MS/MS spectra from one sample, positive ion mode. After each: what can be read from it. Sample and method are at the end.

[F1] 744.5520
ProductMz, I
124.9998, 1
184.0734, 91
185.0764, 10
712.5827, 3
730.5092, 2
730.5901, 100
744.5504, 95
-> The ion is C41H79NO8P+. Retention time: 5.9 min.

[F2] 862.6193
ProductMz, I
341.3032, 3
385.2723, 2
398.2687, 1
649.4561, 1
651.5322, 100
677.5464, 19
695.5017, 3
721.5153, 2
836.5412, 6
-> Tentatively the lipid Hex2Cer 34:1;O2 (C46H87NO13, [M+H]+). Estimated probability 0.68. Retention time: 5.9 min.
Annotated peaks: 651.5322 C43H71O4+

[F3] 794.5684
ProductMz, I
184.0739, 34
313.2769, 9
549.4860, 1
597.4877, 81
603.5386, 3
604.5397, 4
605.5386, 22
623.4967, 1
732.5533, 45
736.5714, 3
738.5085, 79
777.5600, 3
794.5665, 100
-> C45H81NO8P+; most likely C45H80NO8P as [M+H]+. No structure assigned. Class: Glycerophospholipids. Estimated probability 0.78. Retention time: 6.0 min.
Annotated peaks: 184.0739 C5H15NO4P+; 604.5397 C35H75NO4P+; 738.5085 C41H73NO8P+ (loss of C4H8); 794.5665 C45H81NO8P+ precursor

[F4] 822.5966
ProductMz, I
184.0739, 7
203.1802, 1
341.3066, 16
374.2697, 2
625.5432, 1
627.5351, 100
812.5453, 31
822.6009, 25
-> Ion formula probably C47H85NO8P+. This scan alone may not settle the call. Estimated probability 0.80. Retention time: 6.0 min.
Annotated peaks: 184.0739 C5H15NO4P+; 341.3066 C21H41O3+; 627.5351 C41H71O4+; 822.6009 C47H85NO8P+ precursor

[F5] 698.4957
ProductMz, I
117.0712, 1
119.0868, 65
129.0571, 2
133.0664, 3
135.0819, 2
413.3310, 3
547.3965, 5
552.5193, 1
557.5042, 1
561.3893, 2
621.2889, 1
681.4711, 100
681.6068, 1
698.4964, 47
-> Ion formula probably C42H68NO7+. Estimated probability 0.58. Retention time: 6.1 min.
Annotated peaks: 119.0868 C9H11+; 547.3965 C33H55O6+; 681.4711 C42H65O7+ (loss of NH3); 698.4964 C42H68NO7+ precursor
Candidates for C42H64O7 [M+NH4]+, with the chance of each: CCCCCCCCCCCCCCCCCC(=O)OCC(O)C1OC(c2ccc(C)c(C)c2)OC2COC(c3ccc(C)c(C)c3)OC21: 0.14; something else: 0.86

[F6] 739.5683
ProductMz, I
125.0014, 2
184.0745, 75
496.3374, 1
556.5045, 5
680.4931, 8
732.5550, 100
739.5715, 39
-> Ion formula probably C40H81N2NaO6P+. Retention time: 6.1 min.

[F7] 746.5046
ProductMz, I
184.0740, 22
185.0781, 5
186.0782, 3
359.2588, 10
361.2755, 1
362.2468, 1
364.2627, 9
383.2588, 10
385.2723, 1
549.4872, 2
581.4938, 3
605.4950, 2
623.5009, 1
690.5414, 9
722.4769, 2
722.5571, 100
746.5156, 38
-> Ion formula probably C43H73NO7P+. This scan alone may not settle the call. Some main peaks are unassigned, so the spectrum may be mixed. Retention time: 6.2 min.

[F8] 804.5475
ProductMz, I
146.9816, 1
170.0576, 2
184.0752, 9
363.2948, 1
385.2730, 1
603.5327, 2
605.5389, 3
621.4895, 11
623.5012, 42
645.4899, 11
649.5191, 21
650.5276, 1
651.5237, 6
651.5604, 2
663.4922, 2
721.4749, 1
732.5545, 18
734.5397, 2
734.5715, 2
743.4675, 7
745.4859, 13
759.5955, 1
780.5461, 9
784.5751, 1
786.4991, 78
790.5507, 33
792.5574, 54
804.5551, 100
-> Ion formula probably C44H80NNaO8P+. This scan alone may not settle the call. Estimated probability 0.75. Retention time: 6.2 min.

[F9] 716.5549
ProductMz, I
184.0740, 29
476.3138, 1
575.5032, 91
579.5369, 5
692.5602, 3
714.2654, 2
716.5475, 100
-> Tentative formulas, best first: C40H79NO7P+ 0.65. Top candidate: [M+H]+ of C40H78NO7P. Assuming C40H79NO7P+: fragment formulas: 579.5369 C37H71O4+, 575.5032 C37H67O4+, 184.0740 C5H15NO4P+. Retention time: 6.3 min.

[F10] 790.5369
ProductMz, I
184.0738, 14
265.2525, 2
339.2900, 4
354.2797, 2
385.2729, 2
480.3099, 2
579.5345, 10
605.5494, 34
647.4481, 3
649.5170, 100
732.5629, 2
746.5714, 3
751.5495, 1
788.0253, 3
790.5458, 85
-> Ion formula probably C45H77NO8P+. Retention time: 6.3 min.

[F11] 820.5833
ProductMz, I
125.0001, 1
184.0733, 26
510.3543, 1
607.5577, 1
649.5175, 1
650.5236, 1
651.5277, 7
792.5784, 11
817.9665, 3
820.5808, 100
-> Ion formula probably C47H83NO8P+. Class: Glycerophospholipids. Estimated probability 0.80. Retention time: 6.3 min.
Annotated peaks: 184.0733 C5H15NO4P+; 820.5808 C47H83NO8P+ precursor

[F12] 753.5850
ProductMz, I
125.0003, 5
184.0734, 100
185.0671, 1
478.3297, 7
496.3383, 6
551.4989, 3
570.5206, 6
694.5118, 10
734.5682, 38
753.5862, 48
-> Ion formula probably C41H83N2NaO6P+. Class: Sphingolipids. Estimated probability 0.78. Retention time: 6.4 min.
Annotated peaks: 694.5118 C38H74NNaO6P+ (loss of C3H9N); 753.5862 C41H83N2NaO6P+ precursor

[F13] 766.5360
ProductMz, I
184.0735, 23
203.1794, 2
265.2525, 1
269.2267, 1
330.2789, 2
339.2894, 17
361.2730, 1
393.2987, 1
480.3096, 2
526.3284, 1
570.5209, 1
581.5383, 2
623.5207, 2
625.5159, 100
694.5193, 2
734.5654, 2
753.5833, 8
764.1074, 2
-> The ion is C43H77NO8P+. Retention time: 6.4 min.

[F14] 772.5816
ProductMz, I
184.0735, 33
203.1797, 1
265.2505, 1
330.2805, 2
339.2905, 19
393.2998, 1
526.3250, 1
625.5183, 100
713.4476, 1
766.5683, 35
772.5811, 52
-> C43H83NO8P+; most likely C43H82NO8P as [M+H]+. No structure assigned. Class: Glycerophospholipids. Estimated probability 0.88. Retention time: 6.4 min.
Annotated peaks: 184.0735 C5H15NO4P+; 339.2905 C21H39O3+; 772.5811 C43H83NO8P+ precursor

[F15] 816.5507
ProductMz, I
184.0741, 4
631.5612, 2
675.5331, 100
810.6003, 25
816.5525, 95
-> The ion is C47H79NO8P+. This scan alone may not settle the call. Retention time: 6.4 min.

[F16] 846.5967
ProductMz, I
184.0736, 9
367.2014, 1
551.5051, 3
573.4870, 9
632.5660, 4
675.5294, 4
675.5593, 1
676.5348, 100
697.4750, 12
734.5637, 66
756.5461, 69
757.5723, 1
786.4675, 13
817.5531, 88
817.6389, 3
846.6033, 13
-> Ion formula probably C49H85NO8P+. This scan alone may not settle the call. Estimated probability 0.70. Retention time: 6.5 min.
Annotated peaks: 184.0736 C5H15NO4P+; 573.4870 C37H65O4+; 675.5294 C38H76O7P+; 846.6033 C49H85NO8P+ precursor

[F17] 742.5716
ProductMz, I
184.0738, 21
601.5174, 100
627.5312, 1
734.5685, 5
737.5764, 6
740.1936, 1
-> Ion formula probably C42H81NO7P+. This ion alone may not settle the call. Estimated probability 0.76. Retention time: 6.5 min.
Annotated peaks: 184.0738 C5H15NO4P+; 601.5174 C39H69O4+

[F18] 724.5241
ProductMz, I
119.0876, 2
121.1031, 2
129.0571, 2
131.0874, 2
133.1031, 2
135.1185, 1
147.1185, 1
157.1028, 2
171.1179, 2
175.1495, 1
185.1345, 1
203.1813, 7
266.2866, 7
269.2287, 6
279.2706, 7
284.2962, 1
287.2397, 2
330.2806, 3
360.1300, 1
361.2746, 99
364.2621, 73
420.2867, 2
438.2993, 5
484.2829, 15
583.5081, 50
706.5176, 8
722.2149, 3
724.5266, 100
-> Tentatively the lipid PE O-36:5 (C41H74NO7P, [M+H]+). Estimated probability 0.59. Retention time: 6.6 min.
Annotated peaks: 203.1813 C15H23+; 266.2866 C18H36N+; 269.2287 C20H29+; 279.2706 C19H35O+; 361.2746 C23H37O3+; 438.2993 C21H45NO6P+; 484.2829 C25H43NO6P+; 583.5081 C39H67O3+; 706.5176 C41H73NO6P+ (loss of H2O); 724.5266 C41H75NO7P+ precursor

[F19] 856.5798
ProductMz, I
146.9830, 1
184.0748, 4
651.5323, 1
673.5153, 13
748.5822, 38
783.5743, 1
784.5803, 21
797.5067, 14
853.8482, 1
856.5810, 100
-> C48H84NNaO8P+; most likely C48H84NO8P as [M+Na]+. No structure assigned. Class: Glycerophospholipids. Estimated probability 0.80. Retention time: 6.7 min.
Annotated peaks: 797.5067 C45H75NaO8P+ (loss of C3H9N); 856.5810 C48H84NNaO8P+ precursor

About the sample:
Species: Mus musculus
Time: 1 year old
Method: QTOF positive mode
Genotype: ABCA1/ABCG1 double knockout, RPE specific (Tyrosinase Cre)
Material: retinal tissue
Sex: male
Project: Metabolomics Workbench ST000681 - GNPS - Retinal tissue knockout to study efflux of cholesterol (AGCA1/G1 double KO - TY and LysM cre)
